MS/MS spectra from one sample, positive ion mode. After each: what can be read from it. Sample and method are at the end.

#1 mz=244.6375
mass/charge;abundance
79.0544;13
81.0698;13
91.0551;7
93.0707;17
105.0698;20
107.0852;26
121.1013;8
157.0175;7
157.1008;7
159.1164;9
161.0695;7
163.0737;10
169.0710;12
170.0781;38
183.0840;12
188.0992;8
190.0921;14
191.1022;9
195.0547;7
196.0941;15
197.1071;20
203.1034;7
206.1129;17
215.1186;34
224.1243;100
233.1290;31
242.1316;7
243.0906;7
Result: Unassigned. RT 4.8 min.

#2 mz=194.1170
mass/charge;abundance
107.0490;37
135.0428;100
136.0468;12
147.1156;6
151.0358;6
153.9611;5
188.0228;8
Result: Composition C11H16NO2+; not identified further. This scan alone may not settle the call. RT 4.4 min.

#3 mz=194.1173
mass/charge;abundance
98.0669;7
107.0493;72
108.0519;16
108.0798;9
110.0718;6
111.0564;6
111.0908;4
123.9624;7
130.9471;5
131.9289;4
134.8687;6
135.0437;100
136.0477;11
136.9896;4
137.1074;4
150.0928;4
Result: Tentative composition C11H16NO2+. This scan alone may not settle the call. RT 3.8 min.
Fragment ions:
- m/z 107.0493 C7H7O+ (loss of C4H9NO)
- m/z 108.0798 C7H10N+ (loss of C4H6O2)
- m/z 135.0437 C8H7O2+ (loss of C3H9N)

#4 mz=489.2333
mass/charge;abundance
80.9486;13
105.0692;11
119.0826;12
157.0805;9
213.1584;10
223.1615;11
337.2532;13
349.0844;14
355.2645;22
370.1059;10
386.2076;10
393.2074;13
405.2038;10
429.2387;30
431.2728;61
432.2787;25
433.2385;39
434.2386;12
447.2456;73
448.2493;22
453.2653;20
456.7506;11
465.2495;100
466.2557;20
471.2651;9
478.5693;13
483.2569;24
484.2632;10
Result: By mass alone: 105.0692 C8H9+. RT 4.8 min.

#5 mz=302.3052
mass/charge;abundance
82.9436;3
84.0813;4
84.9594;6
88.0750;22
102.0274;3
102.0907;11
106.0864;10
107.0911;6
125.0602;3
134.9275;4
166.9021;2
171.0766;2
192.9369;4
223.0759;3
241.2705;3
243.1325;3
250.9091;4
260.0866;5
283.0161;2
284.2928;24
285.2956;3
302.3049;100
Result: Composition C18H40NO2+; not identified further. RT 4.9 min.

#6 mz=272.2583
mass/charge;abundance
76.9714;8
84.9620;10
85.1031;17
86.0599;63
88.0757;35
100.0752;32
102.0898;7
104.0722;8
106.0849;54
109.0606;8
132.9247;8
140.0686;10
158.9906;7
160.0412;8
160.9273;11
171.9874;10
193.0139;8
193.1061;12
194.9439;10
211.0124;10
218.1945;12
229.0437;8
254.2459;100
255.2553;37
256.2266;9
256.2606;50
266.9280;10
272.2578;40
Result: Ion C16H34NO2+, likely [M+H]+ of C16H33NO2; structure open. RT 4.3 min.

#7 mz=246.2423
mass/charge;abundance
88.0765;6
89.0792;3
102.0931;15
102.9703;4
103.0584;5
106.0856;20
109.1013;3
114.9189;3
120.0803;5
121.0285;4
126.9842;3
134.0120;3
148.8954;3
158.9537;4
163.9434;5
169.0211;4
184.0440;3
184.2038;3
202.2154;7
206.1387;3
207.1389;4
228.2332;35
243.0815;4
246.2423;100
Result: Composition C14H32NO2+; not identified further. This scan alone may not settle the call. RT 3.6 min.
Chance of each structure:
- 0.30 Myristic acid, CCCCCCCCCCCCCC(=O)O as [M+NH4]+
- 0.30 2-[decyl(2-hydroxyethyl)amino]ethanol, CCCCCCCCCCN(CCO)CCO as [M+H]+
- 0.40 none of these
Fragment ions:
- m/z 88.0765 C4H10NO+
- m/z 106.0856 C4H12NO2+
- m/z 109.1013 C8H13+
- m/z 202.2154 C12H28NO+ (loss of C2H4O)
- m/z 228.2332 C14H30NO+ (loss of H2O)
- m/z 246.2423 C14H32NO2+ precursor

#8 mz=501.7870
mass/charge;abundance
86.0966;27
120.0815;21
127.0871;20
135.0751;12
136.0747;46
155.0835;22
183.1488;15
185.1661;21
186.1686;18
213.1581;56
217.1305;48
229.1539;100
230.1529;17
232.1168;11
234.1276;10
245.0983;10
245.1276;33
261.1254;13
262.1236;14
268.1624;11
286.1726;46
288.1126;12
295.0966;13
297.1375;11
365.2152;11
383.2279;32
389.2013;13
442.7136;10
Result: Mass differences fit C3H9N to 442.7136. By mass alone: 127.0871 C6H11N2O+, 120.0815 C8H10N+, 86.0966 C5H12N+. RT 3.3 min.

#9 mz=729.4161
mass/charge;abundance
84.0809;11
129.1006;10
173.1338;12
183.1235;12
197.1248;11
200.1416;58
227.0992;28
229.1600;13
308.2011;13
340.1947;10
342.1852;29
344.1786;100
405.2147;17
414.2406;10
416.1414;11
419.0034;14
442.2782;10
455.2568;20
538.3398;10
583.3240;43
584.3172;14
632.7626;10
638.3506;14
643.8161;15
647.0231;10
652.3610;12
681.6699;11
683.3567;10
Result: Mass differences fit C3H9NO2 to 638.3506. By mass alone: 84.0809 C5H10N+. RT 3.5 min.

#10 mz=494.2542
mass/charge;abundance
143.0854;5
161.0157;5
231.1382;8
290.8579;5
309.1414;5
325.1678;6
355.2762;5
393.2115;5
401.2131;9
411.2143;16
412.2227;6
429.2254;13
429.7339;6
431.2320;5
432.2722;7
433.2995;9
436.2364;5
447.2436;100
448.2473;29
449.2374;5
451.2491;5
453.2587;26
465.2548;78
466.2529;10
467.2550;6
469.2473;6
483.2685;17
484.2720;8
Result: Tentative composition C29H36NO6+. This scan alone may not settle the call. RT 4.8 min.

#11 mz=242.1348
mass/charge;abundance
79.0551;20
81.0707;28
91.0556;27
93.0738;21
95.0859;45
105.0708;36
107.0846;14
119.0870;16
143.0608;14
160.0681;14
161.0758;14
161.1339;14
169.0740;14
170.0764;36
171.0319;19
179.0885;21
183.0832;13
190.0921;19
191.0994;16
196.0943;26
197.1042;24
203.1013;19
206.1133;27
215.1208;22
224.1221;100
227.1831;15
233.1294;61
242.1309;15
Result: Mass differences fit 2 H2O to 206.1133. By mass alone: 105.0708 C8H9+, 81.0707 C6H9+, 79.0551 C6H7+. RT 4.7 min.

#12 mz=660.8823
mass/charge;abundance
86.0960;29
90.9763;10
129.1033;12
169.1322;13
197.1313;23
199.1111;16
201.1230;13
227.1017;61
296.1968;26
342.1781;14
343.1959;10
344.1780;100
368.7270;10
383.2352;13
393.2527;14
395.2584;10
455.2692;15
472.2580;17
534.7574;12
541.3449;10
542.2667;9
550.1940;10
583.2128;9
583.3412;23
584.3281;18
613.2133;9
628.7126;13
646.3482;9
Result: By mass alone: 86.0960 C5H12N+. RT 3.3 min.

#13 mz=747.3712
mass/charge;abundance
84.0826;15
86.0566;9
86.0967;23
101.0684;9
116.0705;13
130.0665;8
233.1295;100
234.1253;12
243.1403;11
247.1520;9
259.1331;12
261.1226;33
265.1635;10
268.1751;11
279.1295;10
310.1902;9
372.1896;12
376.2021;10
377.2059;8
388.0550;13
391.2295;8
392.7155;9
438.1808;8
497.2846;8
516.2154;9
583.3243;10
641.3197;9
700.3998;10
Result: Ion C39H51N6O9+, likely [M+H]+ of C39H50N6O9; structure open. This scan alone may not settle the call. RT 3.5 min.
Fragment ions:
- m/z 86.0967 C5H12N+
- m/z 116.0705 C5H10NO2+
- m/z 233.1295 C13H17N2O2+
- m/z 234.1253 C14H18O3+•
- m/z 247.1520 C8H19N6O3+
- m/z 259.1331 C16H19O3+
- m/z 261.1226 C14H17N2O3+
- m/z 265.1635 C12H25O6+
- m/z 268.1751 C11H26NO6+
- m/z 279.1295 C9H19N4O6+
- m/z 377.2059 C20H29N2O5+
- m/z 391.2295 C15H31N6O6+
- m/z 438.1808 C27H24N3O3+
- m/z 516.2154 C29H30N3O6+

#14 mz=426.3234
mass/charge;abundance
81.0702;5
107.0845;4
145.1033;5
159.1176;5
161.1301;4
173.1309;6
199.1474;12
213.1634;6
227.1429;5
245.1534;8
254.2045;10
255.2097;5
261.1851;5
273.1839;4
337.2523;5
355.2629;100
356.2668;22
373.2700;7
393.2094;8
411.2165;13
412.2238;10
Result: Tentative composition C24H44NO5+. Another ion of the same compound would help confirm this. RT 4.8 min.
Fragment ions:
- m/z 81.0702 C6H9+
- m/z 159.1176 C12H15+
- m/z 199.1474 C15H19+
- m/z 213.1634 C16H21+
- m/z 227.1429 C16H19O+
- m/z 337.2523 C24H33O+ (loss of H11NO4)
- m/z 355.2629 C24H35O2+ (loss of H9NO3)

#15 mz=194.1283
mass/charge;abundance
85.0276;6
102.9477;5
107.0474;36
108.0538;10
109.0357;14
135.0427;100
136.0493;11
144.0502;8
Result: Tentative composition C10H16N3O+. This spectrum alone may not be enough to confirm it. RT 4.4 min.

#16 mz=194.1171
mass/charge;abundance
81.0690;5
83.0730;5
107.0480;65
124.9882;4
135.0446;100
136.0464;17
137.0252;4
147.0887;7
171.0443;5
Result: Composition C11H16NO2+; not identified further. This scan alone may not settle the call. RT 4.8 min.
Fragment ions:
- m/z 81.0690 C6H9+
- m/z 135.0446 C8H7O2+ (loss of C3H9N)

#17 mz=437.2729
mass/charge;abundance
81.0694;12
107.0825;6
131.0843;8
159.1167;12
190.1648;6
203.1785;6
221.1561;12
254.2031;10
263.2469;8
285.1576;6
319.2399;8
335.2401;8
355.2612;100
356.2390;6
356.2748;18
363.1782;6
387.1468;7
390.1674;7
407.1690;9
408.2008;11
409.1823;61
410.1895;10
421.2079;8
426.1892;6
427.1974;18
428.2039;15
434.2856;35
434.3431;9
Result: Tentative composition C25H41O4S+. This scan alone may not settle the call. RT 4.7 min.

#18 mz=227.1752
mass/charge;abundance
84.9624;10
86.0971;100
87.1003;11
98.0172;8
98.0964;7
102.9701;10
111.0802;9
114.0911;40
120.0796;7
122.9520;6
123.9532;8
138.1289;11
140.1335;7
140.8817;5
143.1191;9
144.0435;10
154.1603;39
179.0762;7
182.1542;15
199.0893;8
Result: Ion C12H23N2O2+, likely [M+H]+ of C12H22N2O2; structure open. Class: Carboxylic acids and derivatives. This scan alone may not settle the call. RT 3.2 min.
Chance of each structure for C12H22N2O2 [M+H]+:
- 0.46 Cyclo(L-leucyl-leucyl), CC(C)CC1NC(=O)C(CC(C)C)NC1=O
- 0.04 Cyclo-(Leu-Ile), CCC(C)C1N=C(O)C(CC(C)C)N=C1O
- 0.50 none of these
Fragment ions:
- m/z 86.0971 C5H12N+
- m/z 98.0964 C6H12N+
- m/z 111.0802 C7H11O+
- m/z 114.0911 C6H12NO+
- m/z 182.1542 C11H20NO+ (loss of CH3NO)

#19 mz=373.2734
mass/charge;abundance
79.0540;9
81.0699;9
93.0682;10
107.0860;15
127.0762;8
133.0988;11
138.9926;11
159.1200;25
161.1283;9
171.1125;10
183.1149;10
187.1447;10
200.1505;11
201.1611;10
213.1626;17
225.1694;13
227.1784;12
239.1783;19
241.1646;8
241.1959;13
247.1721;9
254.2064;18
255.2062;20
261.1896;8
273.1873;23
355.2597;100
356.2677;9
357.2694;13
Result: Composition C24H37O3+; not identified further. RT 4.6 min.

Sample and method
MS platform: maXis
Run details: run type: medium control; time: 72 h anaerobic incubation; medium: reinforced clostridial medium with bile salts; strain: Propionibacterium acnes HL078PA1; method: polar C18 reverse phase, positive ESI, maXis Q-ToF; extract: methanol
Title: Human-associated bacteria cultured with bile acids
